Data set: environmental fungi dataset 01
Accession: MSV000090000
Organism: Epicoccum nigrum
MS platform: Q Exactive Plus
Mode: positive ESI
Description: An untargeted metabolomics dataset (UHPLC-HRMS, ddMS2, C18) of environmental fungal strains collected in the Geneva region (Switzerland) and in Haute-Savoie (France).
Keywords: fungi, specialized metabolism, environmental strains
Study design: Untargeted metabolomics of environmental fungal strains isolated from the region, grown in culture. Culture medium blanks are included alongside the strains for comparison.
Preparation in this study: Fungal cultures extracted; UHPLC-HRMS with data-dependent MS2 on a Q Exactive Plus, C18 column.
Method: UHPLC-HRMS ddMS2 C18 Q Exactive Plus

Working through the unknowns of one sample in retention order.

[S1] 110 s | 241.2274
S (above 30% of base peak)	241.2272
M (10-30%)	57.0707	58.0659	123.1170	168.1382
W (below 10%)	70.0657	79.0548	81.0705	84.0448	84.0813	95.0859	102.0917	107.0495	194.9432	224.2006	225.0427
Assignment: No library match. No confident formula. By mass alone: 168.1382 C10H18NO+, 123.1170 C9H15+, 102.0917 C5H12NO+, 95.0859 C7H11+, 84.0813 C5H10N+, 81.0705 C6H9+, 70.0657 C4H8N+.

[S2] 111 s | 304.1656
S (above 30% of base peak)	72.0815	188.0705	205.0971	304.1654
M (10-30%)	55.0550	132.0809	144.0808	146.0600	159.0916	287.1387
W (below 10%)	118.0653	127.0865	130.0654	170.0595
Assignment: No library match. No confident formula. By mass alone: 159.0916 C10H11N2+, 146.0600 C9H8NO+, 144.0808 C10H10N+, 132.0809 C9H10N+, 118.0653 C8H8N+.

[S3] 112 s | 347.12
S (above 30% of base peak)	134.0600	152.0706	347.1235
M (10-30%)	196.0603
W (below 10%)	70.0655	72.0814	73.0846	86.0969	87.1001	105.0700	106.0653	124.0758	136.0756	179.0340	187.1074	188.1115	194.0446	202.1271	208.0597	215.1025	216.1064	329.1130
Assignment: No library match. No confident formula. By mass alone: 152.0706 C8H10NO2+, 134.0600 C8H8NO+, 124.0758 C7H10NO+, 86.0969 C5H12N+, 72.0814 C4H10N+.

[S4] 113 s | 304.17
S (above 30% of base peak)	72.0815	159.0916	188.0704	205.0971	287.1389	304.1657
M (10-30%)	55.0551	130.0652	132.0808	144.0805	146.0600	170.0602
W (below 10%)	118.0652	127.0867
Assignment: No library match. No confident formula. By mass alone: 146.0600 C9H8NO+, 132.0808 C9H10N+, 130.0652 C9H8N+.

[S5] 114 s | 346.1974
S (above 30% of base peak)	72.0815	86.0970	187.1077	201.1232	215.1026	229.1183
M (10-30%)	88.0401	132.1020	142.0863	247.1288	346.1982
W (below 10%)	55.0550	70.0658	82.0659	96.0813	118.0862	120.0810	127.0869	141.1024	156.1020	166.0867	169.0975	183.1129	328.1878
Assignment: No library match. No confident formula. By mass alone: 169.0975 C8H13N2O2+, 142.0863 C7H12NO2+, 141.1024 C7H13N2O+, 132.1020 C6H14NO2+, 127.0869 C6H11N2O+, 120.0810 C8H10N+, 86.0970 C5H12N+.

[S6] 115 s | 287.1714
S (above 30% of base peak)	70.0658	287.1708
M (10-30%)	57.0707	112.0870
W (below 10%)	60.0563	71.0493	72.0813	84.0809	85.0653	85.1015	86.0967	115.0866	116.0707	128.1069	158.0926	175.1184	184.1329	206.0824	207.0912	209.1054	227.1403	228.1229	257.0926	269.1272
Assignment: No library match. No confident formula. By mass alone: 158.0926 C6H12N3O2+, 116.0707 C5H10NO2+, 112.0870 C5H10N3+, 85.0653 C5H9O+, 72.0813 C4H10N+.

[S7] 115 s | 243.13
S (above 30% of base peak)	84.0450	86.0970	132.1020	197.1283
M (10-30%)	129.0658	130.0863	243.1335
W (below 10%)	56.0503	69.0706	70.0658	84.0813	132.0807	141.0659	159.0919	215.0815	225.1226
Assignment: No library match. No confident formula. By mass alone: 132.1020 C6H14NO2+, 130.0863 C6H12NO2+, 84.0450 C4H6NO+.

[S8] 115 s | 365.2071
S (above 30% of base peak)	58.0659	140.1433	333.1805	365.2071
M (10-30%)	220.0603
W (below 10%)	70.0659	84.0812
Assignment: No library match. No confident formula. By mass alone: 140.1433 C9H18N+.

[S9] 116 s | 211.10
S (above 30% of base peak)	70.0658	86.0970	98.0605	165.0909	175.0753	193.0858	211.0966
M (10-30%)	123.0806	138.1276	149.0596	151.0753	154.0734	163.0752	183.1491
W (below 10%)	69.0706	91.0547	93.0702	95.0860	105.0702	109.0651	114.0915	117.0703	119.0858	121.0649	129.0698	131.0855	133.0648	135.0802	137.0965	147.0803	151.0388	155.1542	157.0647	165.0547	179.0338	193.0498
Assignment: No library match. No confident formula. By mass alone: 131.0855 C10H11+, 119.0858 C9H11+, 91.0547 C7H7+.

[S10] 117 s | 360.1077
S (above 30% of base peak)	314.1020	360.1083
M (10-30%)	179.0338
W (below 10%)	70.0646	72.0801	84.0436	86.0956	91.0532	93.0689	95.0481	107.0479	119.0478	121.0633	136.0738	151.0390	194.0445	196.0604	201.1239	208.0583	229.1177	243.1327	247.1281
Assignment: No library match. No confident formula. By mass alone: 151.0390 C8H7O3+.

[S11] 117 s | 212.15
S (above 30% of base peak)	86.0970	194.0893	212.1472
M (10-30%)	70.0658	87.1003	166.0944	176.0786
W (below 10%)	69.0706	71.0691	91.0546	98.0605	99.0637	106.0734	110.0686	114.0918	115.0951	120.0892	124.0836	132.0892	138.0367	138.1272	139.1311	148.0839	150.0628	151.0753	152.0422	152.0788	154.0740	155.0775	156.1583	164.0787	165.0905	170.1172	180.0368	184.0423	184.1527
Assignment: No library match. No confident formula.

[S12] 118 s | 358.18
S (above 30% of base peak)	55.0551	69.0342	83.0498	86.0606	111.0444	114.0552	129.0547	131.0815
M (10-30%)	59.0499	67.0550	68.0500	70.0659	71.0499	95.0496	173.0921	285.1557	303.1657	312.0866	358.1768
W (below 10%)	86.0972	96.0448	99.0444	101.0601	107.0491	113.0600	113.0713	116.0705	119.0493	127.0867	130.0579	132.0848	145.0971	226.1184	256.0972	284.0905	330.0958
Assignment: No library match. No confident formula. By mass alone: 173.0921 C7H13N2O3+, 145.0971 C6H13N2O2+, 131.0815 C5H11N2O2+, 129.0547 C6H9O3+, 127.0867 C6H11N2O+, 114.0552 C5H8NO2+, 113.0713 C5H9N2O+, 113.0600 C6H9O2+, 111.0444 C6H7O2+, 101.0601 C5H9O2+, 99.0444 C5H7O2+, 96.0448 C5H6NO+, 95.0496 C6H7O+, 86.0606 C4H8NO+, 68.0500 C4H6N+.

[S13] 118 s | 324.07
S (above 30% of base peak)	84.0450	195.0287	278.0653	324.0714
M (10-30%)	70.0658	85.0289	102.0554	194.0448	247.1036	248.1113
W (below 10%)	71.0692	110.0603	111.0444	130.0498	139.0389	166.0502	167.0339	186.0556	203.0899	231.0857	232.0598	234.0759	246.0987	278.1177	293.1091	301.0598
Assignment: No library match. No confident formula. By mass alone: 139.0389 C7H7O3+, 111.0444 C6H7O2+, 102.0554 C4H8NO2+, 85.0289 C4H5O2+, 84.0450 C4H6NO+.

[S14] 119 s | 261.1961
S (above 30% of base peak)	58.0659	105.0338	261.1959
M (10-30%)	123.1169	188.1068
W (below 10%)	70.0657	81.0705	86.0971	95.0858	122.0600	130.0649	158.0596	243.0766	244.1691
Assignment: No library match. No confident formula. By mass alone: 123.1169 C9H15+, 122.0600 C7H8NO+, 81.0705 C6H9+, 70.0657 C4H8N+.

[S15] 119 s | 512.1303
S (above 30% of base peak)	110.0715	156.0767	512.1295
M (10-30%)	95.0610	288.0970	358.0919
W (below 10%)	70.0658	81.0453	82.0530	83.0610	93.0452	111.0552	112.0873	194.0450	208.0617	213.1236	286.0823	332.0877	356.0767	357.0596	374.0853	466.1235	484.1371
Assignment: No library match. No confident formula. By mass alone: 156.0767 C6H10N3O2+, 112.0873 C5H10N3+, 111.0552 C5H7N2O+, 110.0715 C5H8N3+, 95.0610 C5H7N2+, 93.0452 C5H5N2+, 83.0610 C4H7N2+.
